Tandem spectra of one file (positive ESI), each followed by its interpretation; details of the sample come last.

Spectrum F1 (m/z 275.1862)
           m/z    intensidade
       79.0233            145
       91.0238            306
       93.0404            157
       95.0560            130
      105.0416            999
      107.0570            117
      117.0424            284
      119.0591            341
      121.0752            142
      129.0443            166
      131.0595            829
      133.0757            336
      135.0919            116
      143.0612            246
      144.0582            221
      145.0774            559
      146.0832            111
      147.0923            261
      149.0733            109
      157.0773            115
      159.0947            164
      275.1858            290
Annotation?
Low-mass fragments fit 135.0919 C8H11N2+, 133.0757 C8H9N2+, 131.0595 C8H7N2+, 129.0443 C8H5N2+, 121.0752 C7H9N2+. Elutes at 216 s.

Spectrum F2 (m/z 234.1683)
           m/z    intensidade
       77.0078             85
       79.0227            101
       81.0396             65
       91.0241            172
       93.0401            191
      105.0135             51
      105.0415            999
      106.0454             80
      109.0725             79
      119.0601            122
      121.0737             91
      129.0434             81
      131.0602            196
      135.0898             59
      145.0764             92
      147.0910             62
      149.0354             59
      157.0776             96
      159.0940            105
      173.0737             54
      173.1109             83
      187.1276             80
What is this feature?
No annotation. Elutes at 211 s.

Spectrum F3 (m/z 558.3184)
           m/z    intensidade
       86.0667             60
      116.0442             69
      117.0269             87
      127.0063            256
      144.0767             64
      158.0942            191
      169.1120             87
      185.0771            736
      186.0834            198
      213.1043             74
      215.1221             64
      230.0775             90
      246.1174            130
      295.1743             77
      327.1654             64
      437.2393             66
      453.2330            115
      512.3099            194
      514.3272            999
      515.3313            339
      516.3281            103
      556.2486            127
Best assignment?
Losses from the precursor: CO2 to 514.3272, CH2O2 to 512.3099. Low-mass fragments fit 144.0767 C5H10N3O2+. Elutes at 174 s.

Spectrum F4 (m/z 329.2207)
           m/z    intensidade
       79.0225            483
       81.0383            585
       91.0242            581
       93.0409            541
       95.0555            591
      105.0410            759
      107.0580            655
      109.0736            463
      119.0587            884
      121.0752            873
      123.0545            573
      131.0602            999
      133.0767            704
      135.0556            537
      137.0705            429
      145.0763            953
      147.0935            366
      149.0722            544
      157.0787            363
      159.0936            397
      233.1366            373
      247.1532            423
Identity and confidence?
Low-mass fragments fit 145.0763 C9H9N2+, 131.0602 C8H7N2+, 121.0752 C7H9N2+. Elutes at 209 s.

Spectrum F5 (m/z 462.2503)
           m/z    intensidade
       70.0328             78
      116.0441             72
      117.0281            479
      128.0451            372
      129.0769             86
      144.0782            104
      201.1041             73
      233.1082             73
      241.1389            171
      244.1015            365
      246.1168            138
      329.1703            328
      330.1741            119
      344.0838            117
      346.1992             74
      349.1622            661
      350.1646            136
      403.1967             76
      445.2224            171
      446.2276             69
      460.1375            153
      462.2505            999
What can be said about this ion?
Losses from the precursor: NH3 to 445.2224. Elutes at 146 s.

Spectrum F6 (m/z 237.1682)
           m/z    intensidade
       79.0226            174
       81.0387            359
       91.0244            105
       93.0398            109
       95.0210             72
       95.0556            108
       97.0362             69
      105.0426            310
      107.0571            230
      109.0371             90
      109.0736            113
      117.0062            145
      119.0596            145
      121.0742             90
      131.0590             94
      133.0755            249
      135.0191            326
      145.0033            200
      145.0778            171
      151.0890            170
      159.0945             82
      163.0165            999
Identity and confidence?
No confident match or formula. Elutes at 180 s.

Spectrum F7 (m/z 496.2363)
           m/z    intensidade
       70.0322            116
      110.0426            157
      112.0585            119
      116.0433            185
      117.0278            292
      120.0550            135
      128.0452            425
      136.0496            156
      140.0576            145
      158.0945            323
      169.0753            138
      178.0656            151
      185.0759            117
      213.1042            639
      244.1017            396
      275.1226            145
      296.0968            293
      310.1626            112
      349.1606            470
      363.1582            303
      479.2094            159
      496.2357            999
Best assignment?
Losses from the precursor: NH3 to 479.2094. Low-mass fragments fit 120.0550 C6H6N3+. Elutes at 153 s.

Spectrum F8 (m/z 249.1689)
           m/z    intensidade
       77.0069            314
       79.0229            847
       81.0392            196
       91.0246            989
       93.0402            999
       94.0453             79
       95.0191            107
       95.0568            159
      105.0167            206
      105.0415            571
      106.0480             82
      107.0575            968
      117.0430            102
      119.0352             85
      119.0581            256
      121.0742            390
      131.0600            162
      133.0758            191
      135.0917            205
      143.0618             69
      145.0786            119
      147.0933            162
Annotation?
Low-mass fragments fit 133.0758 C8H9N2+, 131.0600 C8H7N2+. Elutes at 214 s.

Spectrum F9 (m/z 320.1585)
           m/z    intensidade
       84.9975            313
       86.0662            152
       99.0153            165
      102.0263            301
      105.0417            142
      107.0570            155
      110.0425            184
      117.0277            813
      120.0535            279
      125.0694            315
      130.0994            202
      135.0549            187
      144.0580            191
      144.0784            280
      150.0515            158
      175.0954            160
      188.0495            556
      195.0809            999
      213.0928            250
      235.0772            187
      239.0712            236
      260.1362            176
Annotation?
Losses from the precursor: C2H4O2 to 260.1362. Elutes at 169 s.

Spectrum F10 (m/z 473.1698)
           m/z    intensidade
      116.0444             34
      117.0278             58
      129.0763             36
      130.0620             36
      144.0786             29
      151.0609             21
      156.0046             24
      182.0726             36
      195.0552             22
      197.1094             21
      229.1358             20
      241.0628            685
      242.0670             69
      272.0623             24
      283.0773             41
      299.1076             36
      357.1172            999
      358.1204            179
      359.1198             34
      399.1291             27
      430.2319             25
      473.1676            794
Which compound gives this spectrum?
Unknown. Elutes at 145 s.

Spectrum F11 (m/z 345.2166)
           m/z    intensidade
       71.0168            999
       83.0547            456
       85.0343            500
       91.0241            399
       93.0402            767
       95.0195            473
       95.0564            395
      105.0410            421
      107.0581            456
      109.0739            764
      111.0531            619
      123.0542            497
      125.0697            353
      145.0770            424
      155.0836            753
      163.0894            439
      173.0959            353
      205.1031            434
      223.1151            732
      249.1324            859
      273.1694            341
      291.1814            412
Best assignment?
Tentative composition C20H29N2O3+. This ion alone may not settle the call. Much of the strong signal is not assigned to this ion. Elutes at 211 s.

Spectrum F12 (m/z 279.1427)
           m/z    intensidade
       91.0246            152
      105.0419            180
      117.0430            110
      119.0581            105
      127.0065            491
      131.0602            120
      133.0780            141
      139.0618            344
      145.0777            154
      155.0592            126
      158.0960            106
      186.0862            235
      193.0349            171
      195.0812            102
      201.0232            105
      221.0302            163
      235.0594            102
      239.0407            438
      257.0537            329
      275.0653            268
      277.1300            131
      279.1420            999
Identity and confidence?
No annotation. Elutes at 198 s.

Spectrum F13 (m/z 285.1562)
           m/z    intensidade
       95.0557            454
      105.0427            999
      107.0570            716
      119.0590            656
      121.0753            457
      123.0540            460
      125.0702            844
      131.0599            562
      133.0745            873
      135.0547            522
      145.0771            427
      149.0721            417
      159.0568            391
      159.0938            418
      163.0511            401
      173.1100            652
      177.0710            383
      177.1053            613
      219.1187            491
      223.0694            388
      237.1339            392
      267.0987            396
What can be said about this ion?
Low-mass fragments fit 131.0599 C8H7N2+, 121.0753 C7H9N2+. Elutes at 187 s.

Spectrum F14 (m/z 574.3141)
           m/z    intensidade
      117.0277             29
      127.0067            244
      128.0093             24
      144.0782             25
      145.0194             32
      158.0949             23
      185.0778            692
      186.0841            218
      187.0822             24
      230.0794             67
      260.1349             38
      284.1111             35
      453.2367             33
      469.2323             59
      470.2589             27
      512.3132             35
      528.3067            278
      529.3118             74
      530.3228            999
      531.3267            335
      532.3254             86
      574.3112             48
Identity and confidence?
Losses from the precursor: CO2 to 530.3228, CH2O2 to 528.3067. Elutes at 162 s.

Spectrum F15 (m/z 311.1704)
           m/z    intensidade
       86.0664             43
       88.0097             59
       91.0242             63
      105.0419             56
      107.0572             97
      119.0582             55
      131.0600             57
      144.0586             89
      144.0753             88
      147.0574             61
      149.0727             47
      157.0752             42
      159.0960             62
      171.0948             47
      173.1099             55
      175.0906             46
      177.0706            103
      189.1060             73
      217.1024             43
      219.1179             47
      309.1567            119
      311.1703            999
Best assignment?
Low-mass fragments fit 157.0752 C10H9N2+, 131.0600 C8H7N2+. Elutes at 182 s.

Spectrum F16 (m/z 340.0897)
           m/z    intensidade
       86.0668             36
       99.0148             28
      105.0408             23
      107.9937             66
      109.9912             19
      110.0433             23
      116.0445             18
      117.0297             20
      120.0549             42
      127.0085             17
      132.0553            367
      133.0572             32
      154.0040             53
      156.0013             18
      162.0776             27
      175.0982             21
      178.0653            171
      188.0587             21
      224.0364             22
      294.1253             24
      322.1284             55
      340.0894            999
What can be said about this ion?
Low-mass fragments fit 132.0553 C7H6N3+, 120.0549 C6H6N3+. Elutes at 148 s.

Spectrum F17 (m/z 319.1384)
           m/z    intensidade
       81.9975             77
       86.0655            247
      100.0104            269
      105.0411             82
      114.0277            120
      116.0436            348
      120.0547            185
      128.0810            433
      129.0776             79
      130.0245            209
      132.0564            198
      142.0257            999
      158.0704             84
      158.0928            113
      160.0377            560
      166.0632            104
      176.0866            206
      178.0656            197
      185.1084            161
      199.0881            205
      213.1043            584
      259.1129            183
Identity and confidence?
Low-mass fragments fit 158.0704 C9H8N3+, 128.0810 C5H10N3O+. Elutes at 154 s.

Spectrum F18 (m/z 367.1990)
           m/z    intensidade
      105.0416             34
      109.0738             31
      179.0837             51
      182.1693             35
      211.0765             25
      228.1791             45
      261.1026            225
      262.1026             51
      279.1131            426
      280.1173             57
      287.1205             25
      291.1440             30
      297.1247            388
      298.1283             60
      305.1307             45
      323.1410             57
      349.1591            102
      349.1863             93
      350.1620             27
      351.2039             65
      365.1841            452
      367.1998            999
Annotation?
The ion is C20H28N2NaO3+. A better scan would help confirm this. Elutes at 214 s.

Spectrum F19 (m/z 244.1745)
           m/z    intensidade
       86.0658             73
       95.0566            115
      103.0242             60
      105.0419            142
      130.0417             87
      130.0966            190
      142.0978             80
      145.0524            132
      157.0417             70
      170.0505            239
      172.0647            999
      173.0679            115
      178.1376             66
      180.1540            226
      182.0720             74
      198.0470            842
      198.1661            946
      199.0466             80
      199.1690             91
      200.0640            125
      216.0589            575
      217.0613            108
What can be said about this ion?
Low-mass fragments fit 130.0966 C5H12N3O+. Elutes at 185 s.

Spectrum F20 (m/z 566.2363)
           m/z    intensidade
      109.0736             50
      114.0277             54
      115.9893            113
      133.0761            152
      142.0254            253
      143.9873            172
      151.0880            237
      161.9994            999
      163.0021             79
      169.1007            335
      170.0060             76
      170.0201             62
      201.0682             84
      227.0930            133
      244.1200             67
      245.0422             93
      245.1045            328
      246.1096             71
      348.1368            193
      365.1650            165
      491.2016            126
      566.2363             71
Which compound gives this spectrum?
Losses from the precursor: C2H5NO2 to 491.2016. Low-mass fragments fit 169.1007 C13H13+, 133.0761 C8H9N2+. Elutes at 171 s.

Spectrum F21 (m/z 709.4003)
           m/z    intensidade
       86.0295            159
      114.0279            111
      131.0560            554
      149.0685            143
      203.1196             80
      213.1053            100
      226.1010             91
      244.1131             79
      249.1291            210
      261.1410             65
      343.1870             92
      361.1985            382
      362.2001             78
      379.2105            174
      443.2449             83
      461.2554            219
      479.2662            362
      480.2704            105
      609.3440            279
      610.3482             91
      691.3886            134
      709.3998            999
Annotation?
Losses from the precursor: H2O to 691.3886. Elutes at 143 s.

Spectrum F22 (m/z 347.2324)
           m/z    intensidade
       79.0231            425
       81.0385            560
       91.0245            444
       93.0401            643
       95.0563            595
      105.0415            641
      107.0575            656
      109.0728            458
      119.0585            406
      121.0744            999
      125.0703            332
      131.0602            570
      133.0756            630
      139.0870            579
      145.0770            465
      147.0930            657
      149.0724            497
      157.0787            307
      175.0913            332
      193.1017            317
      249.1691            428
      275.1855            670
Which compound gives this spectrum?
Low-mass fragments fit 139.0870 C7H11N2O+, 133.0756 C8H9N2+, 131.0602 C8H7N2+. Elutes at 193 s.

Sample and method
Species named by the depositors: Several mushrooms species
Instrument: impact HD
Setting: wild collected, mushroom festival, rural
Extract: methanol
Material: mushroom fruiting body tissue
Project: Mount Pisgah Mushrooms 2019 Samples
